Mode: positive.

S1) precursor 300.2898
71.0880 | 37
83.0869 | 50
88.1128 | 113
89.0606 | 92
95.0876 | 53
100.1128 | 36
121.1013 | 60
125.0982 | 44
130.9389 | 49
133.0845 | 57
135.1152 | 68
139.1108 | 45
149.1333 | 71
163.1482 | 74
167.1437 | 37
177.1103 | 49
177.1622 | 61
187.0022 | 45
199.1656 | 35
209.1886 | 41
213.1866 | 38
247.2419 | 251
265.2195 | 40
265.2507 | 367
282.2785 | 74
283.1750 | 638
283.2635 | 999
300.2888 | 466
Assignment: Losses from the precursor: NH3 to 283.2635. Fragment formulas: 283.2635 C18H35O2+, 282.2785 C18H36NO+, 247.2419 C18H31+, 163.1482 C12H19+. Ion formula probably C18H38NO2+. Retention time: 3.3 min.

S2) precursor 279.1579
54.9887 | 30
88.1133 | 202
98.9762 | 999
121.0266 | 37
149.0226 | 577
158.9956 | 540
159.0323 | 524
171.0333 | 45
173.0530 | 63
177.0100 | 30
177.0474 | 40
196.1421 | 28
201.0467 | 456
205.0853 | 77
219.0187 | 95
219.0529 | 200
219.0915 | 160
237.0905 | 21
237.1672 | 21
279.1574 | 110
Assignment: Reads as calcium adduct ion (CaC10H27N2O4+). Retention time: 3.4 min.

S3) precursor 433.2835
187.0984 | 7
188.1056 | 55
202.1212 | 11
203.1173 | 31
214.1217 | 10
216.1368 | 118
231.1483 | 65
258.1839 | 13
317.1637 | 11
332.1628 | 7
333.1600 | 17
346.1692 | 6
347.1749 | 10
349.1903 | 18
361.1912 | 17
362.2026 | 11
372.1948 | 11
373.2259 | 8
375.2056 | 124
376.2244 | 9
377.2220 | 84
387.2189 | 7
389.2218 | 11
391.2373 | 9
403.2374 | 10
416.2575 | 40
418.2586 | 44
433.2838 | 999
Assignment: Losses from the precursor: NH3 to 416.2575, C4H8 to 377.2220. Assigned ions: 416.2575 C28H34NO2+, 377.2220 C24H29N2O2+, 375.2056 C24H27N2O2+, 349.1903 C22H25N2O2+, 231.1483 C14H19N2O+, 203.1173 C12H15N2O+. [M+H]+ of C28H36N2O2, probably CCOc1ccc2c(c1)C(C)=CC(C)(C)N2c1cc(OCC)cc2c1NC(C)(C)C=C2C. Class: Quinolines and derivatives. Retention time: 3.4 min.
Possible structures for C28H36N2O2 [M+H]+ (probability): CCOc1ccc2c(c1)C(C)=CC(C)(C)N2c1cc(OCC)cc2c1NC(C)(C)C=C2C, p=0.75 | CCOc1ccc2c(c1)C(C)=CC(C)(C)N2c1c(OCC)ccc2c1C(C)=CC(C)(C)N2, p=0.04 | not listed, p=0.21

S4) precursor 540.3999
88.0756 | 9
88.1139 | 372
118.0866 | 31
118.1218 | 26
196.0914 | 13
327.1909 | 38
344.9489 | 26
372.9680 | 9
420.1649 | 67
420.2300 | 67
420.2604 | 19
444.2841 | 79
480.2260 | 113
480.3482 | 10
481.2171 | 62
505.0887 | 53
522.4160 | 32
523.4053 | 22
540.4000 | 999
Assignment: Small ions: 118.1218 C6H16NO+, 118.0866 C5H12NO2+. Retention time: 3.2 min.

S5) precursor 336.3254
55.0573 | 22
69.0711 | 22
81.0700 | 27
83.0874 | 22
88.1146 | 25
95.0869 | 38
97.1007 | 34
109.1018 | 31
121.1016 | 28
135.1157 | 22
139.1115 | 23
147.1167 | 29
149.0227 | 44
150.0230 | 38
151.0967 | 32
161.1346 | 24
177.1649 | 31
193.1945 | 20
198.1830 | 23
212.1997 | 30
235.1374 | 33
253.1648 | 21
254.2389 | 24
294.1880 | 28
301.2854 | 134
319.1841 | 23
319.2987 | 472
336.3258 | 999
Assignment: Fragment formulas: 319.2987 C22H39O+, 177.1649 C13H21+, 109.1018 C8H13+, 97.1007 C7H13+. Ion formula probably C22H42NO+. Retention time: 3.7 min.

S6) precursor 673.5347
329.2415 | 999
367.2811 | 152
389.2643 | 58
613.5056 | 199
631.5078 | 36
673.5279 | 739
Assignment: Formula candidates: C37H73N2O8+ (88% of fragment height). Retention time: 3.2 min.

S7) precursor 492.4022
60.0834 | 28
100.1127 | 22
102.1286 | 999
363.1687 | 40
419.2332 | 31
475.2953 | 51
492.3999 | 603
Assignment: Small ions: 102.1286 C6H16N+. Formula candidates: C30H54NO4+ (50% of fragment height). The first would be C30H53NO4 as [M+H]+. Retention time: 3.6 min.

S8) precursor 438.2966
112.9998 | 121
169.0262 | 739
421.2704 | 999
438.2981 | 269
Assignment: Losses from the precursor: NH3 to 421.2704. Formula candidates: C21H45NO6P+ (82% of fragment height); C26H41NNaO3+ (82% of fragment height). Under C21H45NO6P+: assigned ions: 421.2704 C21H42O6P+, 169.0262 C4H10O5P+, 112.9998 CH6O4P+. Retention time: 3.2 min.

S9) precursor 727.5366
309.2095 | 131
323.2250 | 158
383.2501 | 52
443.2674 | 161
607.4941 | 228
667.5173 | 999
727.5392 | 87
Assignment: Losses from the precursor: C2H4O2 to 667.5173. Formula candidates: C40H76N2O7P+ (100% of fragment height). Retention time: 3.2 min.

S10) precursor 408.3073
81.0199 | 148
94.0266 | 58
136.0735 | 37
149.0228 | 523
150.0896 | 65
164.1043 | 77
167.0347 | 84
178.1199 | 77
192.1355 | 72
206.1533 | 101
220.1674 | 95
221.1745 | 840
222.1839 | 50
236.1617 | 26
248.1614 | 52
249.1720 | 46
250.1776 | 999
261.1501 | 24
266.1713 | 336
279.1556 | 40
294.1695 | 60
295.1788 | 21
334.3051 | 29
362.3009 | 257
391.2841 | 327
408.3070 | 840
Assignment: Losses from the precursor: NH3 to 391.2841. Formula candidates: C22H43NNaO4+ (93% of fragment height). Retention time: 3.3 min.

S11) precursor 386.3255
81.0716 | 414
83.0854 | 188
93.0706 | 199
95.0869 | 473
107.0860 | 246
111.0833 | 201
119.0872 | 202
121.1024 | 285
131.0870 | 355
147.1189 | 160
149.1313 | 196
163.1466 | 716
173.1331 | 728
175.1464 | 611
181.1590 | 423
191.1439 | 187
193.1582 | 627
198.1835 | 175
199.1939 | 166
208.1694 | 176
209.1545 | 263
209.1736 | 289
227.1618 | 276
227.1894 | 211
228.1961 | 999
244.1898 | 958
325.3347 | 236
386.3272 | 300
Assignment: Formula candidates: C22H44NO4+ (57% of fragment height). The first would be C22H43NO4 as [M+H]+. Under C22H44NO4+: main product ions: 244.1898 C13H26NO3+, 228.1961 C13H26NO2+, 193.1582 C13H21O+, 181.1590 C12H21O+, 173.1331 C13H17+, 121.1024 C9H13+. Retention time: 3.3 min.

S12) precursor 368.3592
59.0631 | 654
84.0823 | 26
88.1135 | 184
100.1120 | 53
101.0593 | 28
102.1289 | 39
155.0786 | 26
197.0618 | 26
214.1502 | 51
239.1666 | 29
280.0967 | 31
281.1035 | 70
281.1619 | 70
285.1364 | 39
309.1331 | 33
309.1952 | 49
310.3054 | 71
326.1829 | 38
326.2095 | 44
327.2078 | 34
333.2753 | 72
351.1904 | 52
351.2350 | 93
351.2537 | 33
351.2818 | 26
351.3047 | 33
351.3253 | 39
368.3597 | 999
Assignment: Small ions: 102.1289 C6H16N+, 100.1120 C6H14N+. Retention time: 3.6 min.

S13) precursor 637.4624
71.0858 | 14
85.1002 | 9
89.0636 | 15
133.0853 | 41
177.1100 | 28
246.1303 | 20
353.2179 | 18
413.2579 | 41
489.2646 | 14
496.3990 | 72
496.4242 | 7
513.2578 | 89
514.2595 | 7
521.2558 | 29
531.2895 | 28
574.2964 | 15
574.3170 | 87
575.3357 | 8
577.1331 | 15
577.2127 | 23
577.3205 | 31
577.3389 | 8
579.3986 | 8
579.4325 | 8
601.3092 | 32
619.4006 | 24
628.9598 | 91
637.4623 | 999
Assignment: Small ions: 85.1002 C6H13+, 71.0858 C5H11+. Retention time: 3.5 min.

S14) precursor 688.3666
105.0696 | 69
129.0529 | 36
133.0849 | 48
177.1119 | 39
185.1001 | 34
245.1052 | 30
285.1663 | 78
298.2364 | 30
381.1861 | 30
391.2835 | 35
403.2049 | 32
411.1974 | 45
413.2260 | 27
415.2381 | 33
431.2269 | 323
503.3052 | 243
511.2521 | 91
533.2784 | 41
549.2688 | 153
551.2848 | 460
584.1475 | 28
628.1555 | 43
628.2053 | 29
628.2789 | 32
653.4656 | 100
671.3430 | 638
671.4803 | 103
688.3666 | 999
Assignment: Losses from the precursor: NH3 to 671.3430. Small ions: 105.0696 C8H9+. Formula candidates: C32H59NNaO11S+ (87% of fragment height). Retention time: 3.7 min.

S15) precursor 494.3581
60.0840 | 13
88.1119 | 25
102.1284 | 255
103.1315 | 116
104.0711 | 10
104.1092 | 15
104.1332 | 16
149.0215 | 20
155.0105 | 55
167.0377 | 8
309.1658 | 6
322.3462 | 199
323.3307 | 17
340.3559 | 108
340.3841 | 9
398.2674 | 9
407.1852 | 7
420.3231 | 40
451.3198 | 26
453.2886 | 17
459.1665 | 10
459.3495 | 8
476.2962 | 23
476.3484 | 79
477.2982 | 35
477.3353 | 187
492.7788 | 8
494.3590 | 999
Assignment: Losses from the precursor: NH3 to 477.3353, H2O to 476.3484. Likely the lipid LPE O-20:1 (C25H52NO6P, [M+H]+). A better scan would help confirm this. Retention time: 3.7 min.

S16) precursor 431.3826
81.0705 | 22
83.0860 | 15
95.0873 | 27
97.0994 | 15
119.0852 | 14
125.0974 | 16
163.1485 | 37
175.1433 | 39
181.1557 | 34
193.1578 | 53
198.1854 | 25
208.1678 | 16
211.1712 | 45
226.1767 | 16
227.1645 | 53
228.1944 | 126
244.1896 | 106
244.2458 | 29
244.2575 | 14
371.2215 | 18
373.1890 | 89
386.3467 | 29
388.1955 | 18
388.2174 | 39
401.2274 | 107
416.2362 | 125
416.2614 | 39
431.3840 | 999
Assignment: Small ions: 163.1485 C12H19+, 119.0852 C9H11+, 83.0860 C6H11+, 81.0705 C6H9+. Retention time: 3.3 min.

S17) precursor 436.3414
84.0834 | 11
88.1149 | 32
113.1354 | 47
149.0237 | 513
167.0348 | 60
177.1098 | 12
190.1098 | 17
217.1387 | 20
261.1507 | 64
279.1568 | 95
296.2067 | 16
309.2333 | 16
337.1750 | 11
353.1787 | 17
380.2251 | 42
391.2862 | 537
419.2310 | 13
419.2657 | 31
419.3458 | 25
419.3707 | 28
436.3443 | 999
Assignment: Losses from the precursor: C2H7N to 391.2862. C26H46NO4+; most likely C26H42O4 as [M+NH4]+. No structure assigned. Class: Benzene and substituted derivatives. A better scan would help confirm this. Retention time: 3.3 min.

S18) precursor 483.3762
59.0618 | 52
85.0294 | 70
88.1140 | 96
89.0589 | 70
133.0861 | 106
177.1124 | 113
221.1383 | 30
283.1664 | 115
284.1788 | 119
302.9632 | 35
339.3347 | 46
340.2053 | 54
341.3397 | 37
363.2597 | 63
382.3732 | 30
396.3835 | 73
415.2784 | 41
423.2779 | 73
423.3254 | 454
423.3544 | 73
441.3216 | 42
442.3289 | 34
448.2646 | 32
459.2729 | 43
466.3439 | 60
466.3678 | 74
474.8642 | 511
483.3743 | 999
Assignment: Small ions: 89.0589 C4H9O2+, 85.0294 C4H5O2+. Retention time: 3.8 min.

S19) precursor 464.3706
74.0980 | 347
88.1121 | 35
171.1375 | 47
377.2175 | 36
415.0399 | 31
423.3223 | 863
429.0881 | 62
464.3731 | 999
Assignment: Ion formula probably C28H50NO4+. A better scan would help confirm this. Some main peaks are unassigned, so the spectrum may be mixed. Retention time: 3.4 min.

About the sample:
Organism: Mus musculus
Material: sciatic nerve
Enos background: +/+
Health: diabetic
Genotype: db/db
Title: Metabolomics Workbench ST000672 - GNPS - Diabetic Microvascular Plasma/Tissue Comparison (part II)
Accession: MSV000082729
